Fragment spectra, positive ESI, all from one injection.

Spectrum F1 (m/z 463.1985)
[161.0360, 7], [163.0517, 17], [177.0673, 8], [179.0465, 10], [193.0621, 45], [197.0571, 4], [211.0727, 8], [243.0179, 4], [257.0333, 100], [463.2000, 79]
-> Candidate ion formulas, none certain: C21H37O7P2+ (score 0.39, explains 100%); C26H33NaO4P+ (score 0.09, explains 100%). tR 7.8 min.

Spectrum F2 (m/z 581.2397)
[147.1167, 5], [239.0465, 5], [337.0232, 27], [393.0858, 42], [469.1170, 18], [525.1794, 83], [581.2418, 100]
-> Candidate ion formulas, none certain: C29H43O8P2+ (score 0.25, explains 100%). Losses from the precursor: C4H8 to 525.1794. By mass alone: 147.1167 C11H15+. tR 7.9 min.

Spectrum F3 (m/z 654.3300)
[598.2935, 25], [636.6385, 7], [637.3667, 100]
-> Best ion formula, uncertain: C33H54NO8P2+. A better scan would help confirm this. Some main peaks are unassigned, so the spectrum may be mixed. tR 8.0 min.

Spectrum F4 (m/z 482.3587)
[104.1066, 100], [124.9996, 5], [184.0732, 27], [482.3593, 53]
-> Likely the lipid LPC O-16:0 (C24H52NO6P, [M+H]+). (p = 0.84). tR 8.1 min.
Assigned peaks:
- 482.3593: precursor
- 184.0732: C5H15NO4P+
- 124.9996: C2H6O4P+
- 104.1066: C5H14NO+

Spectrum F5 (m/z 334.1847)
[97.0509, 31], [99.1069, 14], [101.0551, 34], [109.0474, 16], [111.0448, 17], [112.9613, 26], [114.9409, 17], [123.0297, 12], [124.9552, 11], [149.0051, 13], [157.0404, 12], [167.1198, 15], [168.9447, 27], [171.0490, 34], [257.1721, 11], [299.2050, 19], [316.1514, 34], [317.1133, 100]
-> By mass alone: 97.0509 C3H5N4+. tR 8.3 min.

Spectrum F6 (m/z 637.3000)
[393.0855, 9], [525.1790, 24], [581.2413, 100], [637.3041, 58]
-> Candidate ion formulas, none certain: C27H50NaO15+ (score 0.45, explains 100%). tR 8.3 min.

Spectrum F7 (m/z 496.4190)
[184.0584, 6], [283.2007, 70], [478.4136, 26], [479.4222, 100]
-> Composition C26H58NO7+; not identified further. A better scan would help confirm this. tR 8.4 min.

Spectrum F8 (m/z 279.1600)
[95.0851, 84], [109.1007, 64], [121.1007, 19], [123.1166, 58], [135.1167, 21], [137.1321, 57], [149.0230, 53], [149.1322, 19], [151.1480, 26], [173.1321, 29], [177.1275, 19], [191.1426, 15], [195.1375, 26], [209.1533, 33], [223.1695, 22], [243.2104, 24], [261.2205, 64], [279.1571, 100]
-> By mass alone: 173.1321 C13H17+, 151.1480 C11H19+, 149.1322 C11H17+, 137.1321 C10H17+, 135.1167 C10H15+, 123.1166 C9H15+, 121.1007 C9H13+, 109.1007 C8H13+, 95.0851 C7H11+. tR 8.4 min.

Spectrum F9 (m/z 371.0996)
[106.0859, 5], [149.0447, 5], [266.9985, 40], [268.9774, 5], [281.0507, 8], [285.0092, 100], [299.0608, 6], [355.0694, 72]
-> Likely siloxane background ion. A better scan would help confirm this. (p = 0.93). tR 8.5 min.

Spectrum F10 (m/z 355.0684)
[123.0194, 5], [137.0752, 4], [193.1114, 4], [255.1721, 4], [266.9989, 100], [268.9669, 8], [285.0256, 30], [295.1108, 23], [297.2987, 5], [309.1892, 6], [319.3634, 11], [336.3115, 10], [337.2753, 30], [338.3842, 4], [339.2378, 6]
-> Likely siloxane background ion. A better scan would help confirm this. (p = 0.93). tR 8.6 min.

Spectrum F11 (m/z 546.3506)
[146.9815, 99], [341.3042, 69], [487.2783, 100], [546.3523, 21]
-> Likely the lipid LPC 18:0 (C26H54NO7P, [M+Na]+). (p = 0.74). tR 8.6 min.
Assigned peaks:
- 546.3523: precursor
- 487.2783: C23H45NaO7P+ (C3H9N lost)
- 341.3042: C21H41O3+
- 146.9815: C2H5NaO4P+

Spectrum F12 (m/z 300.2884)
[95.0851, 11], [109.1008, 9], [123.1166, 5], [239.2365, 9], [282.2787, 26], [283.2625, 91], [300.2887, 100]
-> [M+H]+ of C18H37NO2; probably Palmitoylethanolamide, CCCCCCCCCCCCCCCC(=O)NCCO or a near isomer. (p = 0.74). tR 8.7 min.
Assigned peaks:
- 300.2887: precursor
- 283.2625: C18H35O2+ (NH3 lost)
- 282.2787: C18H36NO+ (H2O lost)
- 239.2365: C16H31O+ (C2H7NO lost)
- 123.1166: C9H15+
- 109.1008: C8H13+
- 95.0851: C7H11+
Candidates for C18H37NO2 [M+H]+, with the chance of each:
- Palmitoylethanolamide, CCCCCCCCCCCCCCCC(=O)NCCO (74%)
- 2-aminoethyl hexadecanoate, CCCCCCCCCCCCCCCC(=O)OCCN (4%)
- not listed (22%)

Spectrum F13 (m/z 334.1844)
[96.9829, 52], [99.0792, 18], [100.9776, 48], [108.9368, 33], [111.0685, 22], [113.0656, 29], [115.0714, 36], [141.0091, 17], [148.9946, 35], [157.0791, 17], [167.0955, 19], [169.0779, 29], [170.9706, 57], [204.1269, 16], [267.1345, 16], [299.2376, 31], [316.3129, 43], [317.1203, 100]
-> Composition C15H28NO7+; not identified further. A better scan would help confirm this. Some main peaks are unassigned, so the spectrum may be mixed. tR 8.9 min.

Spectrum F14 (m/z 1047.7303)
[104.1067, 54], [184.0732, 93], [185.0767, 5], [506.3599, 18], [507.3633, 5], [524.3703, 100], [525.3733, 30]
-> Composition C52H109N2O14P2+; not identified further. (p = 0.99). tR 8.9 min.
Assigned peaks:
- 184.0732: C5H15NO4P+
- 104.1067: C5H14NO+

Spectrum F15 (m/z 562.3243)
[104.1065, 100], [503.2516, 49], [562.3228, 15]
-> A weak lead: LPC 18:0, C26H54NO7P, [M+K]+. (p = 0.69). tR 9.0 min.
Assigned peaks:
- 562.3228: precursor
- 503.2516: C23H45KO7P+ (C3H9N lost)
- 104.1065: C5H14NO+

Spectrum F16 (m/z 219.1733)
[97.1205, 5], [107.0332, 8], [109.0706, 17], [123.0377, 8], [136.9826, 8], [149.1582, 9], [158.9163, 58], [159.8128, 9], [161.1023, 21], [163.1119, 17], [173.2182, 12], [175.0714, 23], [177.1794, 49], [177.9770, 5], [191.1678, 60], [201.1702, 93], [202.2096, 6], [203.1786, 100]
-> Best ion formula, uncertain: C15H23O+. Some main peaks are unassigned, so the spectrum may be mixed. tR 9.1 min.

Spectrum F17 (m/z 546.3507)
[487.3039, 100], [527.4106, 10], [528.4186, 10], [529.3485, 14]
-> Composition C26H54NNaO7P+; not identified further. A better scan would help confirm this. tR 9.1 min.

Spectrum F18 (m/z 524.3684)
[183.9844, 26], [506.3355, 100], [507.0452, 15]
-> Composition C26H55NO7P+; not identified further. A better scan would help confirm this. (p = 0.98). tR 9.4 min.

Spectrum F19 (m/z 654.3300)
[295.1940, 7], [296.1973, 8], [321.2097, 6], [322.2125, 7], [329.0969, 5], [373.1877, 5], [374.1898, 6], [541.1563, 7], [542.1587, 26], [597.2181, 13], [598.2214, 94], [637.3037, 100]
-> Best ion formula, uncertain: C33H54NO8P2+. This spectrum alone may not be enough to confirm it. tR 9.5 min.

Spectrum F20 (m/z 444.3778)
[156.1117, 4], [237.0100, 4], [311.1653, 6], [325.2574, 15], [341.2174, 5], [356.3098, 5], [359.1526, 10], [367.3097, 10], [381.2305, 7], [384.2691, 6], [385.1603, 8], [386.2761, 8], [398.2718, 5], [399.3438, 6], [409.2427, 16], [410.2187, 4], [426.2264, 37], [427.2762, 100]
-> Best ion formula, uncertain: C24H50N3O4+. A better scan would help confirm this. Some main peaks are unassigned, so the spectrum may be mixed. tR 9.7 min.

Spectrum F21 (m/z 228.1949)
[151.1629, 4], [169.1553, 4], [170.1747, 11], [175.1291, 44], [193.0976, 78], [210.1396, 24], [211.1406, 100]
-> Best ion formula, uncertain: C13H26NO2+. Some main peaks are unassigned, so the spectrum may be mixed. tR 9.7 min.

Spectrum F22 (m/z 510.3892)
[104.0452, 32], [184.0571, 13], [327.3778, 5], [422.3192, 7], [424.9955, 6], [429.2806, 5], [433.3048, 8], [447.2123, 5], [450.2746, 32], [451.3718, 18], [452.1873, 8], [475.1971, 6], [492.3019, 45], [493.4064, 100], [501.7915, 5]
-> Best ion formula, uncertain: C26H57NO6P+. Some main peaks are unassigned, so the spectrum may be mixed. tR 9.9 min.

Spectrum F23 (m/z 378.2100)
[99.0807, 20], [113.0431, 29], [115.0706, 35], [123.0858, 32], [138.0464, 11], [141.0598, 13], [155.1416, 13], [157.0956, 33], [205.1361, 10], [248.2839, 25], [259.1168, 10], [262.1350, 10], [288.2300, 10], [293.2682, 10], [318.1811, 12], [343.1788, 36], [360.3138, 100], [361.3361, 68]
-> Best ion formula, uncertain: C17H32NO8+. A better scan would help confirm this. Some main peaks are unassigned, so the spectrum may be mixed. tR 9.9 min.

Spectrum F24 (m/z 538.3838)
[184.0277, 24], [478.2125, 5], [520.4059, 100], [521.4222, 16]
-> Composition C27H57NO7P+; not identified further. A better scan would help confirm this. Some main peaks are unassigned, so the spectrum may be mixed. tR 10.0 min.

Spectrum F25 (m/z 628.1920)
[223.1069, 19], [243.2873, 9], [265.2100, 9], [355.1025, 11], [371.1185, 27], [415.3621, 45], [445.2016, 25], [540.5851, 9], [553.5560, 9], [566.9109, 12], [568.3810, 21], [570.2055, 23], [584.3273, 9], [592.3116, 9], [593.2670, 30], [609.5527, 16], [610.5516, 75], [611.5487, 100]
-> Likely siloxane background ion. A better scan would help confirm this. (p = 0.93). tR 10.0 min.

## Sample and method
Source: Homo sapiens
Instrument: LTQ Velos ETD
This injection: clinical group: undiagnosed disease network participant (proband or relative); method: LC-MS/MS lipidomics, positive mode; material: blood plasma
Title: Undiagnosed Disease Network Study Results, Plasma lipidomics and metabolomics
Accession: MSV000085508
